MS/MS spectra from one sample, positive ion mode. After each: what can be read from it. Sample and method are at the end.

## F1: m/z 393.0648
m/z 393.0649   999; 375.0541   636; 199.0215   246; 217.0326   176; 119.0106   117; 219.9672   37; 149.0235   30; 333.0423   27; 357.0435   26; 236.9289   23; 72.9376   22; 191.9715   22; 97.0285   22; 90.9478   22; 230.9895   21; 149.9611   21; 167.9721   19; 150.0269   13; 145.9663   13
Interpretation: [M+Na]+ of C12H18O13; a weak lead is Digalacturonate, O=C(O)C1OC(OC2C(C(=O)O)OC(O)C(O)C2O)C(O)C(O)C1O or something close to it. tR 277 s.
Fragment ions: m/z 119.0106 C5H4NaO2+ | m/z 149.0235 C8H5O3+ | m/z 199.0215 C6H8NaO6+ | m/z 217.0326 C6H10NaO7+ | m/z 333.0423 C10H14NaO11+ (C2H4O2 lost) | m/z 375.0541 C12H16NaO12+ (H2O lost) | m/z 393.0649 C12H18NaO13+ (precursor)
Chance of each structure for C12H18O13 [M+Na]+: Digalacturonate, O=C(O)C1OC(OC2C(C(=O)O)OC(O)C(O)C2O)C(O)C(O)C1O (0.69) | O=CC(O)C(O)C(O)C(O)C(=O)OC(C=O)C(O)C(O)C(O)C(=O)O (0.06) | not listed (0.25)

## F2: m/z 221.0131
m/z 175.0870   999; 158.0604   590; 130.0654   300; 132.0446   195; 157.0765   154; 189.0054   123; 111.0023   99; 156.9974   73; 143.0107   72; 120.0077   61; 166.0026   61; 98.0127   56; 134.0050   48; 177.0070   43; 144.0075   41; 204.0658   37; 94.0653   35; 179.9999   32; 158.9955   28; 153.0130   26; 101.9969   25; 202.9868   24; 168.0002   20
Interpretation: No formula scored well. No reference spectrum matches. tR 278 s.

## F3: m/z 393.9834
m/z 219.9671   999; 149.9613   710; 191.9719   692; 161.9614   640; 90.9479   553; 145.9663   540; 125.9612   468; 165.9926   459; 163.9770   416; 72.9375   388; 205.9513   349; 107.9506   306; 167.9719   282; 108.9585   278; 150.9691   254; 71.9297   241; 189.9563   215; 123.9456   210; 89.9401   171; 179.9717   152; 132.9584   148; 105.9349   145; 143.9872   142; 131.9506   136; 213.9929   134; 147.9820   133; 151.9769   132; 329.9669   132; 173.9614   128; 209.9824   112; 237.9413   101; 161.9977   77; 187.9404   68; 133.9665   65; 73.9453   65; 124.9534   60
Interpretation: Likely inorganic or metal-containing ion. tR 282 s.

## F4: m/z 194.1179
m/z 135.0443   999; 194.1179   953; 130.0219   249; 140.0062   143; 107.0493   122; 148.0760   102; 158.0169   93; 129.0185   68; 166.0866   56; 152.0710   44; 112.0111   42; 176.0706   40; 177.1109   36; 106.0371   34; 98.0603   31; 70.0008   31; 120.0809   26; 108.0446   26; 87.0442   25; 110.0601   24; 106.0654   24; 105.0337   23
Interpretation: Likely formula C11H15NO2 ([M+H]+, ion C11H16NO2+). tR 286 s.
Fragment ions: m/z 107.0493 C7H7O+ (C4H9NO lost) | m/z 135.0443 C8H7O2+ (C3H9N lost) | m/z 148.0760 C9H10NO+ (C2H6O lost) | m/z 152.0710 C8H10NO2+ (C3H6 lost) | m/z 166.0866 C9H12NO2+ (C2H4 lost) | m/z 194.1179 C11H16NO2+ (precursor)
Chance of each structure for C11H15NO2 [M+H]+: 2-phenyl-2-(propylamino)acetic acid, CCCNC(C(=O)O)c1ccccc1 (0.14) | not listed (0.86)

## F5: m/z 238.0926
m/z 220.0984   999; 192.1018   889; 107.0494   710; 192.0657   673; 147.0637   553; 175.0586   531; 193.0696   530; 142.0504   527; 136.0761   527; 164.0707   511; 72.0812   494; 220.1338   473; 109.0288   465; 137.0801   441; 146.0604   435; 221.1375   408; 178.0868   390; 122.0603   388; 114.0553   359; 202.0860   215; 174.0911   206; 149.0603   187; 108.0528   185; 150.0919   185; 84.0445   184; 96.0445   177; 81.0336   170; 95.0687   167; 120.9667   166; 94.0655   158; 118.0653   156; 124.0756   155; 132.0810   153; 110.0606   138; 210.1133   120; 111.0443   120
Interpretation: Low-mass fragments fit 114.0553 C5H8NO2+, 84.0445 C4H6NO+, 72.0812 C4H10N+. No formula scored well. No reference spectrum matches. tR 288 s.

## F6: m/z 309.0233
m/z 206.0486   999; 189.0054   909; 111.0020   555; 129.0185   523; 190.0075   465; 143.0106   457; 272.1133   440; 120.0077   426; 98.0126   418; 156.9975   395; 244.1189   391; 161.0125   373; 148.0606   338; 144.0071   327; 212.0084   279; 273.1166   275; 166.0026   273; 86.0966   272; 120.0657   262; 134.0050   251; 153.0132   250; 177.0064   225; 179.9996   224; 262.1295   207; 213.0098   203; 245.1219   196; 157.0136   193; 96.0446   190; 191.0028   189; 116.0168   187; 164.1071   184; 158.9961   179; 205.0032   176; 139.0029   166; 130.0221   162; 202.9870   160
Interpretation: Low-mass fragments fit 157.0136 C6H5O5+, 96.0446 C5H6NO+, 86.0966 C5H12N+. No formula scored well. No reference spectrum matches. tR 288 s.

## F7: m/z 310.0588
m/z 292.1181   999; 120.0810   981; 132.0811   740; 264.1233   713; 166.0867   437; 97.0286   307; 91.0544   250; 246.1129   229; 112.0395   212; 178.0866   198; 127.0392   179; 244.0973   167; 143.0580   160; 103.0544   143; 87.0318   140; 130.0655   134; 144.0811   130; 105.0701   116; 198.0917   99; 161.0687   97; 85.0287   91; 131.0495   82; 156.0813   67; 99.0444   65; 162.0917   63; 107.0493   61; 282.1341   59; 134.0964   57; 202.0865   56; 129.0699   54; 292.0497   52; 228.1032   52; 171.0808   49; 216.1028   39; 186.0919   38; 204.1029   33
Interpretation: Low-mass fragments fit 156.0813 C11H10N+, 144.0811 C10H10N+, 134.0964 C9H12N+, 132.0811 C9H10N+, 130.0655 C9H8N+, 129.0699 C10H9+, 127.0392 C6H7O3+, 120.0810 C8H10N+, 112.0395 C5H6NO2+, 107.0493 C7H7O+, 105.0701 C8H9+, 103.0544 C8H7+, 99.0444 C5H7O2+, 97.0286 C5H5O2+, 91.0544 C7H7+, 85.0287 C4H5O2+. No formula scored well. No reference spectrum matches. tR 290 s.

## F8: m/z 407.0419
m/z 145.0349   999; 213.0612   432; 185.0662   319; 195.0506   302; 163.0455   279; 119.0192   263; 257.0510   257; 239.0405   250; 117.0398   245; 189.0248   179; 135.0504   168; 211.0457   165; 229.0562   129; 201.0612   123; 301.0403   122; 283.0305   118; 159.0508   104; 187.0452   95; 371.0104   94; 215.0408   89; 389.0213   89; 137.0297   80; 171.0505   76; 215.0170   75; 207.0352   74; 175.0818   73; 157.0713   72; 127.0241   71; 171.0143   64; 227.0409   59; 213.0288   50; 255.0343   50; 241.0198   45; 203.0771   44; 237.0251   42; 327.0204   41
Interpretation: Best ion formula, uncertain: C12H16NaO14+. This ion alone may not settle the call. tR 292 s.
Fragment ions: m/z 127.0241 C2H7O6+ | m/z 171.0143 C3H7O8+ | m/z 171.0505 C4H11O7+ | m/z 185.0662 C5H13O7+ | m/z 187.0452 C4H11O8+ | m/z 189.0248 C3H9O9+ | m/z 195.0506 C6H11O7+ | m/z 201.0612 C5H13O8+ | m/z 211.0457 C6H11O8+ | m/z 213.0612 C6H13O8+ | m/z 215.0170 C6H8NaO7+ | m/z 215.0408 C5H11O9+ | m/z 227.0409 C6H11O9+ | m/z 229.0562 C6H13O9+ | m/z 237.0251 C7H9O9+ | m/z 239.0405 C7H11O9+ | m/z 241.0198 C6H9O10+ | m/z 255.0343 C7H11O10+ | m/z 257.0510 C7H13O10+ | m/z 283.0305 C8H11O11+ | m/z 301.0403 C8H13O12+ | m/z 327.0204 C9H11O13+ (C3H5NaO lost)

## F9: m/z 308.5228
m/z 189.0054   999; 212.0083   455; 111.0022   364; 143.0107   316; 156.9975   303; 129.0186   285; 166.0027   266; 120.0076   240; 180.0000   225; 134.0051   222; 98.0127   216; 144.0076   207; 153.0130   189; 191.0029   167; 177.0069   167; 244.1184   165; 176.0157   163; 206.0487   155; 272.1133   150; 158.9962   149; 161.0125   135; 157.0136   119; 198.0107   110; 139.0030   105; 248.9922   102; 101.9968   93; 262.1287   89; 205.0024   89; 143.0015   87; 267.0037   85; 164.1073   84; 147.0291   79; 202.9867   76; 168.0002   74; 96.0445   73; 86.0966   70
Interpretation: Low-mass fragments fit 96.0445 C5H6NO+, 86.0966 C5H12N+. No formula scored well. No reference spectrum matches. tR 293 s.

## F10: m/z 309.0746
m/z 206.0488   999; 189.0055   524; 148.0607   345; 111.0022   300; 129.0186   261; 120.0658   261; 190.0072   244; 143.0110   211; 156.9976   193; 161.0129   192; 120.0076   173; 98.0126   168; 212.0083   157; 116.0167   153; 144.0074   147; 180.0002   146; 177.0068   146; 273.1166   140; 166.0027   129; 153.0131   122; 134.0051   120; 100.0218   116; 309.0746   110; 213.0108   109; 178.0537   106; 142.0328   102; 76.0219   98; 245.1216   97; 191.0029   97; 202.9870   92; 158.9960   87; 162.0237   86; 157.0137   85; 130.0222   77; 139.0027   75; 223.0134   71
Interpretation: Low-mass fragments fit 157.0137 C6H5O5+, 120.0658 C4H10NO3+. No formula scored well. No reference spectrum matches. tR 297 s.

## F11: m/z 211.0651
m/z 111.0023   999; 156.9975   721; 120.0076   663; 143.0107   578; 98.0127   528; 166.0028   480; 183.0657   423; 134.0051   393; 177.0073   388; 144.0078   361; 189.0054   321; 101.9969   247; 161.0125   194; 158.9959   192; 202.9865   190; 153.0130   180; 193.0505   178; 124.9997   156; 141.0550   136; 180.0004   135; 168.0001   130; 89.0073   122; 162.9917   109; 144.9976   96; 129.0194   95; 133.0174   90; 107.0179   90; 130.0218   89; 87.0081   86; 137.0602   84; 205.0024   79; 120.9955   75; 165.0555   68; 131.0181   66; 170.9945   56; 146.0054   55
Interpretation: No formula scored well. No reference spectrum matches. tR 297 s.

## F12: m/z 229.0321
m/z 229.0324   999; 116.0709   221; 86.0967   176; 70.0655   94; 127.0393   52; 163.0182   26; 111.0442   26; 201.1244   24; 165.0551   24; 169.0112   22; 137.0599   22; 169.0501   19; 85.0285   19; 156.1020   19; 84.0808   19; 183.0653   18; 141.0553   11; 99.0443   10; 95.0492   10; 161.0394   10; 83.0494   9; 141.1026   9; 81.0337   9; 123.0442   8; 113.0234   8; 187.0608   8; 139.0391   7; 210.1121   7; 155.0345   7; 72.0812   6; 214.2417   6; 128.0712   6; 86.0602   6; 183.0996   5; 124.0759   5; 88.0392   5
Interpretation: Low-mass fragments fit 127.0393 C6H7O3+, 85.0285 C4H5O2+. No formula scored well. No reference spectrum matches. tR 298 s.

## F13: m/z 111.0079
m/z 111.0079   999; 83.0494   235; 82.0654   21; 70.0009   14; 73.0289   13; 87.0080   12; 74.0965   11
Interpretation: The ion is C5H3O3+. May be an in-source fragment. tR 300 s.

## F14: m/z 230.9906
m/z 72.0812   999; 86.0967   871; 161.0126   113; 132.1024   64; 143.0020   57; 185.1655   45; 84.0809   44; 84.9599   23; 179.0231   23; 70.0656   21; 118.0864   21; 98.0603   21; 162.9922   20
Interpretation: No formula scored well. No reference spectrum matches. tR 301 s.

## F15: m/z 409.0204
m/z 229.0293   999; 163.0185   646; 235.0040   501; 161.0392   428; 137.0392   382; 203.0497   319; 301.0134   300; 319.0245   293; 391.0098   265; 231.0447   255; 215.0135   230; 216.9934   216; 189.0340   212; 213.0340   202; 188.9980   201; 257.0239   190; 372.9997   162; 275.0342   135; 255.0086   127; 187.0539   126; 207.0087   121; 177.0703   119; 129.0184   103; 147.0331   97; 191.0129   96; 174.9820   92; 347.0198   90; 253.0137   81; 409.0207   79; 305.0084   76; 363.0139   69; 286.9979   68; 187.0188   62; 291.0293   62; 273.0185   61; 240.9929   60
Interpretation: Likely metal adduct ion. tR 301 s.

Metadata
Source given for the study: Solanum lycopersicum
MS platform: Q Exactive
Extract: methanol-water (1:1)
Method: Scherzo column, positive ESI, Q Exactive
Title: Tomato Endophyte Positive Mode
Keywords: Tomato, Endophyte
